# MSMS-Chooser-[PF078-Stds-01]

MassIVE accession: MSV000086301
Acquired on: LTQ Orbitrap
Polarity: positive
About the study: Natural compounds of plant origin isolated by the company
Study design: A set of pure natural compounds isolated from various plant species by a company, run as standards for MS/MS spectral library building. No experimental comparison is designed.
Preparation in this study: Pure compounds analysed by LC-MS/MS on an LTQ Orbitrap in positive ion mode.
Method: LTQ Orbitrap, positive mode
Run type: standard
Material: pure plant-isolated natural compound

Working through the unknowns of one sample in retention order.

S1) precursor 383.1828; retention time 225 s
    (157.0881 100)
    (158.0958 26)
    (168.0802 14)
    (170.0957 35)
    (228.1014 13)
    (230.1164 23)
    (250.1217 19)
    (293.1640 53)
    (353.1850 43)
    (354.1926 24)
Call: Fragments with one fitting formula: 158.0958 C11H12N+.

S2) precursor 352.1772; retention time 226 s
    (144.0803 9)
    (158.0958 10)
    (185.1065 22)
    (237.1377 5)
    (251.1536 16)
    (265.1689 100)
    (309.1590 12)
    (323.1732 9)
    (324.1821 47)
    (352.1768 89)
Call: Mass differences fit CO to 324.1821. Fragments with one fitting formula: 158.0958 C11H12N+, 144.0803 C10H10N+.

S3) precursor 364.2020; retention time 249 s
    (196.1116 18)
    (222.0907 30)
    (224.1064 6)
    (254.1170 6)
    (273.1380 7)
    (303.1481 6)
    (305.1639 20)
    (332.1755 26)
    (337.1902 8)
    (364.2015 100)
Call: Ion C22H26N3O2+, likely [M+H]+ of C22H25N3O2; structure open.
Assigned peaks: 196.1116 = C14H14N+ (C8H12N2O2 lost); 222.0907 = C15H12NO+ (C7H14N2O lost); 224.1064 = C15H14NO+ (C7H12N2O lost); 254.1170 = C16H16NO2+ (C6H10N2 lost); 273.1380 = C19H17N2+ (C3H9NO2 lost); 303.1481 = C20H19N2O+ (C2H7NO lost); 305.1639 = C20H21N2O+ (C2H5NO lost); 332.1755 = C21H22N3O+ (CH4O lost); 337.1902 = C21H25N2O2+ (HCN lost); 364.2015 = precursor
